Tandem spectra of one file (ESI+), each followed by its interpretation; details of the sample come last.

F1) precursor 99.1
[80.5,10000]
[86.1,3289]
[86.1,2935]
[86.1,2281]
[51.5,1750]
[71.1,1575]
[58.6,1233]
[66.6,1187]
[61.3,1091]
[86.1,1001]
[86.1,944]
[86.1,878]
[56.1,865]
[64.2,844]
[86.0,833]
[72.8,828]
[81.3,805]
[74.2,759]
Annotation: Ion formula probably C6H11O+. The call may need more than this one scan.

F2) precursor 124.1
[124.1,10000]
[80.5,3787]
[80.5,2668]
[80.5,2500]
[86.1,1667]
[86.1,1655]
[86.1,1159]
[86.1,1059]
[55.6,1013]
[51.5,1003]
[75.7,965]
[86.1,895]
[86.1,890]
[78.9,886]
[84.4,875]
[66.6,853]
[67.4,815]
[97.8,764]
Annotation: Ion formula probably C6H10N3+. The call may need more than this one scan.

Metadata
Mass spectrometer: LTQ Orbitrap Discovery (Thermo Scientific)
Preparation in this study: Reference compounds analysed by flow injection or reverse-phase UHPLC (Hypersil GOLD C18 1.9 um, 2.1 x 150 mm, Accela) on an LTQ Orbitrap with ESI, positive mode.
This injection: run type: standard; material: standard: Hexanoyl_glycine
Title: MetaboLights MTBLS20 - GNPS Annotation of the human adult urinary metabolome and metabolite identification using ultra high performance liquid chromatography coupled to a LTQ-Orbitrap mass spectrometer
Accession: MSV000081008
